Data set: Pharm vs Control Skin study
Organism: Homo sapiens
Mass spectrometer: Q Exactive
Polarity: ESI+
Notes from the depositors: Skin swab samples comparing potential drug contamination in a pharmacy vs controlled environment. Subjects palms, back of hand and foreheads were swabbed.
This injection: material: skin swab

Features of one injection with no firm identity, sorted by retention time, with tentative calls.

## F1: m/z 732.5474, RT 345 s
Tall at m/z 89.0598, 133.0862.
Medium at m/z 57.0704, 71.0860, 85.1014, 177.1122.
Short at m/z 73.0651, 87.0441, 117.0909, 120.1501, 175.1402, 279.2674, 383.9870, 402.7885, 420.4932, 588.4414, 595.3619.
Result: Tentatively CCCCCCCCCCCCOCCOCCOCCOCCOCCOCCOCCOCCOCCOCCOCCOCCO or a related isomer (C36H74O13, [M+NH4]+). Confidence 0.55.
Peak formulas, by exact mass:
  57.0704 = C4H9+
  71.0860 = C5H11+
  73.0651 = C4H9O+
  85.1014 = C6H13+
  87.0441 = C4H7O2+
  89.0598 = C4H9O2+
  117.0909 = C6H13O2+
  133.0862 = C6H13O3+
  177.1122 = C8H17O4+
Chance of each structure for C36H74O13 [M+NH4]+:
  CCCCCCCCCCCCOCCOCCOCCOCCOCCOCCOCCOCCOCCOCCOCCOCCO 55%
  something else 45%

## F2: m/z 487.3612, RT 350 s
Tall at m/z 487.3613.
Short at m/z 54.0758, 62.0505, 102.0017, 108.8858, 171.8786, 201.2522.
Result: Ion formula C25H52NaO7+; adduct and structure open. Another ion of the same compound would help confirm this.

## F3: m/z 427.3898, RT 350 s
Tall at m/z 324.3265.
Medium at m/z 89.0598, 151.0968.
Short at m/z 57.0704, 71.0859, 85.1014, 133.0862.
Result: Tentatively carboxymethyl-dimethyl-[3-(octadecanoylamino)propyl]azanium, CCCCCCCCCCCCCCCCCC(=O)NCCC[N+](C)(C)CC(=O)[O-] or a related isomer (C25H50N2O3, [M+H]+). Confidence 0.66.
Peak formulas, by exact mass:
  57.0704 = C4H9+
  71.0859 = C5H11+
  85.1014 = C6H13+
  324.3265 = C21H42NO+ (loss of C4H9NO2)
Chance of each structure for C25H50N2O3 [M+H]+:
  carboxymethyl-dimethyl-[3-(octadecanoylamino)propyl]azanium, CCCCCCCCCCCCCCCCCC(=O)NCCC[N+](C)(C)CC(=O)[O-] 66%
  CC(C)CCCCCCCCCCCCCCC(=O)NCCC[N+](C)(C)CC(=O)[O-] 5%
  something else 29%

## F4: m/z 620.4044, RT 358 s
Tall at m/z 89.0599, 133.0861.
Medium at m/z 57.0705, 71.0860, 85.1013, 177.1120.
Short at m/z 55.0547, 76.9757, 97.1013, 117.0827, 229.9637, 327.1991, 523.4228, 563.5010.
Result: Tentatively CCCCCCCCCCCCCCOCCOCCOCCOCCOCCOCCOCCOS(=O)(=O)O or a related isomer (C28H58O11S, [M+NH4]+). Likely class: Organic sulfuric acids and derivatives. Confidence 0.68.
Peak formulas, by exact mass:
  55.0547 = C4H7+
  57.0705 = C4H9+
  71.0860 = C5H11+
  85.1013 = C6H13+
  89.0599 = C4H9O2+
  97.1013 = C7H13+
  133.0861 = C6H13O3+
  177.1120 = C8H17O4+
  327.1991 = C18H31O3S+
Chance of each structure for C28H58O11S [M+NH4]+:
  CCCCCCCCCCCCCCOCCOCCOCCOCCOCCOCCOCCOS(=O)(=O)O 68%
  something else 32%

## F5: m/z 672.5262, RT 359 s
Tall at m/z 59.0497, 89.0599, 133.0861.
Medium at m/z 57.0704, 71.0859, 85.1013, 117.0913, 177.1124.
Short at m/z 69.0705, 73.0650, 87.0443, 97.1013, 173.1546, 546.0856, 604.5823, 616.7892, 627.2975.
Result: Tentatively CCCCCCCCCCCCCCOCCOCCOCCOCCOCCOCCOCCOCCOCCOCCO or a related isomer (C34H70O11, [M+NH4]+). Confidence 0.58.
Peak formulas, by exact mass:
  57.0704 = C4H9+
  59.0497 = C3H7O+
  69.0705 = C5H9+
  71.0859 = C5H11+
  73.0650 = C4H9O+
  85.1013 = C6H13+
  87.0443 = C4H7O2+
  89.0599 = C4H9O2+
  97.1013 = C7H13+
  117.0913 = C6H13O2+
  133.0861 = C6H13O3+
  173.1546 = C10H21O2+
  177.1124 = C8H17O4+
Chance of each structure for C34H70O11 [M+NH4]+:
  CCCCCCCCCCCCCCOCCOCCOCCOCCOCCOCCOCCOCCOCCOCCO 58%
  something else 42%

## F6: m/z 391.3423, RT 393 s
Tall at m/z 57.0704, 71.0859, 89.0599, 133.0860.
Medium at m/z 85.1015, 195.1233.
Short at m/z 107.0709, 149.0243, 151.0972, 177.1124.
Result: Tentatively 2-[2-[2-(2-tetradecoxyethoxy)ethoxy]ethoxy]ethanol, CCCCCCCCCCCCCCOCCOCCOCCOCCO or a related isomer (C22H46O5, [M+H]+). Likely class: Organooxygen compounds. Confidence 0.63.
Peak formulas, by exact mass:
  57.0704 = C4H9+
  71.0859 = C5H11+
  85.1015 = C6H13+
  107.0709 = C4H11O3+
  151.0972 = C6H15O4+
  195.1233 = C8H19O5+ (loss of C14H28)
Chance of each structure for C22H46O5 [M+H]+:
  2-[2-[2-(2-tetradecoxyethoxy)ethoxy]ethoxy]ethanol, CCCCCCCCCCCCCCOCCOCCOCCOCCO 63%
  something else 37%

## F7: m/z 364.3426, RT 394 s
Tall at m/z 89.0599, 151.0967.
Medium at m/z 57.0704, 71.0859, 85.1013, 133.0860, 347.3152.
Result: Tentatively 2-[2-(2-tetradecoxyethoxy)ethoxy]ethanol, CCCCCCCCCCCCCCOCCOCCOCCO or a related isomer (C20H42O4, [M+NH4]+). Likely class: Organooxygen compounds. Confidence 0.53.
Peak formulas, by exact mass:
  57.0704 = C4H9+
  71.0859 = C5H11+
  85.1013 = C6H13+
  151.0967 = C6H15O4+
  347.3152 = C20H43O4+ (loss of NH3)
Chance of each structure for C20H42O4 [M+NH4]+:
  2-[2-(2-tetradecoxyethoxy)ethoxy]ethanol, CCCCCCCCCCCCCCOCCOCCOCCO 36%
  something else 64%

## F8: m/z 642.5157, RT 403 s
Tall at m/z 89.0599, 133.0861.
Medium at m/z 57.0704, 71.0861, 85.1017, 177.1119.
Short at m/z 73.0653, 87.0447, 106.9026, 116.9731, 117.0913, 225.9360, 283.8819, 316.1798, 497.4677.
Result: Tentatively CCCCCCCCCCCCCCCOCCOCCOCCOCCOCCOCCOCCOCCOCCO or a related isomer (C33H68O10, [M+NH4]+). Likely class: Organooxygen compounds. Confidence 0.58.
Peak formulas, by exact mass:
  57.0704 = C4H9+
  71.0861 = C5H11+
  73.0653 = C4H9O+
  85.1017 = C6H13+
  87.0447 = C4H7O2+
  89.0599 = C4H9O2+
  117.0913 = C6H13O2+
  133.0861 = C6H13O3+
  177.1119 = C8H17O4+
Chance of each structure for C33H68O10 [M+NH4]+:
  CCCCCCCCCCCCCCCOCCOCCOCCOCCOCCOCCOCCOCCOCCO 58%
  something else 42%

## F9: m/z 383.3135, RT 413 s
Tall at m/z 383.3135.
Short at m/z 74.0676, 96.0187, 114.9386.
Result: Ion formula C21H44NaO4+; adduct and structure open. Another ion of the same compound would help confirm this.
